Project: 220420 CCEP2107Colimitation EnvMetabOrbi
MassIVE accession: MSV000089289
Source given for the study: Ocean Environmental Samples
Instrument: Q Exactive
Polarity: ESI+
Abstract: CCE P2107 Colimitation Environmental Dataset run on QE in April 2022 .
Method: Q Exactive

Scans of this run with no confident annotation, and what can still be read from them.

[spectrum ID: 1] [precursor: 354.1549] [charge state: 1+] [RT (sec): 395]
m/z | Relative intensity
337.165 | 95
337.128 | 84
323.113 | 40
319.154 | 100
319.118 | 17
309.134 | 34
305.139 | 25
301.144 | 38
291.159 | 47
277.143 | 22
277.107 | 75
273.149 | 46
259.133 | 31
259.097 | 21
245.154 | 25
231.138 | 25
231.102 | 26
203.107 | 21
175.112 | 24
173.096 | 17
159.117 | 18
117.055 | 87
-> C17H24NO7+; most likely C17H20O7 as [M+NH4]+. No structure assigned.
Annotated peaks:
- 117.055 C5H9O3+
- 159.117 C12H15+
- 173.096 C12H13O+
- 175.112 C12H15O+
- 203.107 C13H15O2+
- 231.102 C14H15O3+
- 231.138 C15H19O2+
- 245.154 C16H21O2+
- 259.097 C15H15O4+ (C2H9NO3 lost)
- 259.133 C16H19O3+ (CH5NO4 lost)
- 277.107 C15H17O5+ (C2H7NO2 lost)
- 277.143 C16H21O4+ (CH3NO3 lost)
- 309.134 C16H21O6+ (CH3NO lost)
- 319.118 C17H19O6+ (H2O + NH3 lost)
- 323.113 C16H19O7+ (CH5N lost)
- 337.128 C17H21O7+ (NH3 lost)

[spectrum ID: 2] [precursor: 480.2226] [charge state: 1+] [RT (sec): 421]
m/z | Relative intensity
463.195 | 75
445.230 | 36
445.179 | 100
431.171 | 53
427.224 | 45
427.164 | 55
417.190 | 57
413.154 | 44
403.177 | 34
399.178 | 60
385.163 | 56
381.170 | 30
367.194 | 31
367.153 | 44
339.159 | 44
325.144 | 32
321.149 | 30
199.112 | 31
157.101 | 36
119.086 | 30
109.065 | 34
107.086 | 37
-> C24H34NO9+; most likely C24H30O9 as [M+NH4]+. No structure assigned.

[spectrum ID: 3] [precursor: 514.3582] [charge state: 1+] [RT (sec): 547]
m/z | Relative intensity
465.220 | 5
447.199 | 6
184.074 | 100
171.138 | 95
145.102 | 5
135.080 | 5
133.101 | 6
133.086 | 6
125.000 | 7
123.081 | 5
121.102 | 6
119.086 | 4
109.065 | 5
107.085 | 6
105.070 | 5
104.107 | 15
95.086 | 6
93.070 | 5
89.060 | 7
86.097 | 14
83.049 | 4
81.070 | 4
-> Low-mass fragments fit 171.138 C10H19O2+, 135.080 C9H11O+, 133.101 C10H13+, 133.086 C6H13O3+, 121.102 C9H13+, 107.085 C8H11+, 104.107 C5H14NO+, 95.086 C7H11+, 89.060 C4H9O2+, 86.097 C5H12N+. Often a marker: 104.107 (choline); isomers are possible. No confident formula. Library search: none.

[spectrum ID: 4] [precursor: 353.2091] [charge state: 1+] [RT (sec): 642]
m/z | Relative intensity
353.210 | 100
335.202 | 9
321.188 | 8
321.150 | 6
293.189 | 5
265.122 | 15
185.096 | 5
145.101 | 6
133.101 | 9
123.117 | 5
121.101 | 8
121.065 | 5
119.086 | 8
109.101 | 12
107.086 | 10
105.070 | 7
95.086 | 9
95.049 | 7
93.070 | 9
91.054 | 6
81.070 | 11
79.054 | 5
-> The ion is C21H30NaO3+. Another ion of the same compound would help confirm this.
Annotated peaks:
- 79.054 C6H7+
- 81.070 C6H9+
- 91.054 C7H7+
- 93.070 C7H9+
- 95.049 C6H7O+
- 95.086 C7H11+
- 105.070 C8H9+
- 107.086 C8H11+
- 109.101 C8H13+
- 119.086 C9H11+
- 121.065 C8H9O+
- 121.101 C9H13+
- 123.117 C9H15+
- 133.101 C10H13+
- 145.101 C11H13+
- 185.096 C13H13O+
- 353.210 C21H30NaO3+ (precursor)

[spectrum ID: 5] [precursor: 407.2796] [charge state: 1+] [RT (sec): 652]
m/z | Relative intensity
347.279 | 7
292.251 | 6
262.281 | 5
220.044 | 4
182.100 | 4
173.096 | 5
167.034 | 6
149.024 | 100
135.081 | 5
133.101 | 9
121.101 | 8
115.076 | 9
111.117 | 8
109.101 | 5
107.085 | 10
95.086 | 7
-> C24H39O5+; most likely C24H38O5 as [M+H]+. No structure assigned.
Annotated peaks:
- 95.086 C7H11+
- 107.085 C8H11+
- 109.101 C8H13+
- 111.117 C8H15+
- 115.076 C6H11O2+
- 121.101 C9H13+
- 133.101 C10H13+
- 135.081 C9H11O+
- 149.024 C8H5O3+
- 167.034 C8H7O4+
- 173.096 C12H13O+
Ranked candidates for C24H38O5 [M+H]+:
- CCCCC(CC)COC(=O)c1ccccc1C(=O)OCC(CC)CC(O)CC, p=5%
- CCCCCCCCOC(=O)c1ccccc1C(=O)OCCCCCCCCO (in silico), p=5%
- other, p=90%

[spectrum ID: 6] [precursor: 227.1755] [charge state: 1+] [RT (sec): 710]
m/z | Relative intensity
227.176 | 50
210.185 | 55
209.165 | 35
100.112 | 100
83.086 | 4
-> C12H23N2O2+; most likely C12H22N2O2 as [M+H]+. No structure assigned.
Annotated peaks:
- 83.086 C6H11+
- 100.112 C6H14N+
- 209.165 C12H21N2O+ (H2O lost)
- 227.176 C12H23N2O2+ (precursor)
